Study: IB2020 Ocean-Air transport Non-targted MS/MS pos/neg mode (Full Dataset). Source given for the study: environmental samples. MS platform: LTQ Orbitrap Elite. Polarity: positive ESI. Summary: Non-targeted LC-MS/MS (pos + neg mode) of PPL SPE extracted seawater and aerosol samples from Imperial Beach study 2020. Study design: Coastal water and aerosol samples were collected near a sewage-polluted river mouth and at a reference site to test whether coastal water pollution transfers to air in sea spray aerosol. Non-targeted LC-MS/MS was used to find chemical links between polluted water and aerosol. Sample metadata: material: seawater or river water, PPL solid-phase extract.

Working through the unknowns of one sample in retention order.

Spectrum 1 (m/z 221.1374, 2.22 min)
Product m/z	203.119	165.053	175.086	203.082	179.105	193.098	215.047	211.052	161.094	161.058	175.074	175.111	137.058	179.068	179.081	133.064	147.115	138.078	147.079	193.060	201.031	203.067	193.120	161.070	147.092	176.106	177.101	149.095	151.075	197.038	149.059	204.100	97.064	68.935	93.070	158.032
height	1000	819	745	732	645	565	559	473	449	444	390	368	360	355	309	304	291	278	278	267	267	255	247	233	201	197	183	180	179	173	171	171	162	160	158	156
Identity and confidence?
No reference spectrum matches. No formula scored well.

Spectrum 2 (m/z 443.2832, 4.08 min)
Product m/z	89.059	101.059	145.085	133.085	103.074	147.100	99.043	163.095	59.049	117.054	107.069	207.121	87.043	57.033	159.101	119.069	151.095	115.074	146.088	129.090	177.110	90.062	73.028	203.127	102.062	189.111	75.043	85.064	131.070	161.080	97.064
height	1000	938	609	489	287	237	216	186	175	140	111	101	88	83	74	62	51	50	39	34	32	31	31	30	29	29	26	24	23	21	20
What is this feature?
Fragment formulas: 145.085 C7H13O3+, 133.085 C6H13O3+, 101.059 C5H9O2+, 89.059 C4H9O2+. Likely formula C20H42O10 ([M+H]+, ion C20H43O10+). (p = 0.80).
Possible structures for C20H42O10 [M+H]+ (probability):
- COCCOCCOCCOCCOCCOCCOCCOCCOCCOC: 21%
- COCCOCCOCCOCCOCCOCCOCCOCCOCCCO: 5%
- COCCOCCOCCOCCCOCCOCCOCCOCCOCCO (in silico): 4%
- none of these: 70%

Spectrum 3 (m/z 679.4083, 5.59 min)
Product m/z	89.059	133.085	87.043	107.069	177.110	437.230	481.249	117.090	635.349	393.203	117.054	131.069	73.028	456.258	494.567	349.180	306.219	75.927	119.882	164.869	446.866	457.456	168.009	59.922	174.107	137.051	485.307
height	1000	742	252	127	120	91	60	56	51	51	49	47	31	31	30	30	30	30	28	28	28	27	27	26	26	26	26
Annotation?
Fragment formulas: 133.085 C6H13O3+, 89.059 C4H9O2+. Likely HO-PEG15-OH, OCCOCCOCCOCCOCCOCCOCCOCCOCCOCCOCCOCCOCCOCCOCCO (C30H62O16, [M+H]+). (p = 0.84).
Possible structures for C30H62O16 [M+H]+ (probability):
- HO-PEG15-OH, OCCOCCOCCOCCOCCOCCOCCOCCOCCOCCOCCOCCOCCOCCOCCO: 84%
- none of these: 16%

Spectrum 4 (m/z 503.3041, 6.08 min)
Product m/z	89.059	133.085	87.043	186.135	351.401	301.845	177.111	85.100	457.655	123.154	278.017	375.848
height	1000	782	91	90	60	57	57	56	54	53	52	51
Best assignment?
Fragments: 133.085 C6H13O3+, 89.059 C4H9O2+. Likely undecaethylene glycol, OCCOCCOCCOCCOCCOCCOCCOCCOCCOCCOCCO or a close isomer (C22H46O12, [M+H]+). Likely class: Organooxygen compounds. (p = 0.82).
Possible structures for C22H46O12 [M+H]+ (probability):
- undecaethylene glycol, OCCOCCOCCOCCOCCOCCOCCOCCOCCOCCOCCO: 42%
- none of these: 58%

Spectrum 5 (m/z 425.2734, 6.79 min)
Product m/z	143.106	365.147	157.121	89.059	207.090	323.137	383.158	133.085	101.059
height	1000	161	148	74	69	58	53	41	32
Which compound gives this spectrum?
Main product ions: 157.121 C9H17O2+, 143.106 C8H15O2+, 133.085 C6H13O3+, 89.059 C4H9O2+. Tentative composition C20H41O9+. (p = 0.62)

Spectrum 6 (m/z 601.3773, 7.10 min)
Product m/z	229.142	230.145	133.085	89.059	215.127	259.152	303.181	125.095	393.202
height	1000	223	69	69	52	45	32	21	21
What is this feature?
Tentative composition C28H57O13+. Another ion of the same compound would help confirm this. (p = 0.65)

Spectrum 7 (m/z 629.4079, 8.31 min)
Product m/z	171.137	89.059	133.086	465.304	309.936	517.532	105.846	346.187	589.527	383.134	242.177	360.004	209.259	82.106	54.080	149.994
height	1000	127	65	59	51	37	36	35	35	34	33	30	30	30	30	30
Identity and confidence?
Tentative composition C30H61O13+. Another ion of the same compound would help confirm this. (p = 0.82)

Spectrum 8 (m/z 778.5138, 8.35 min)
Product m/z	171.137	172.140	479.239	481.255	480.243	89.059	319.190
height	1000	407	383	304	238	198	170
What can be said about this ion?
Likely formula C36H72O16 ([M+NH4]+, ion C36H76NO16+). A better scan would help confirm this. (p = 0.89)
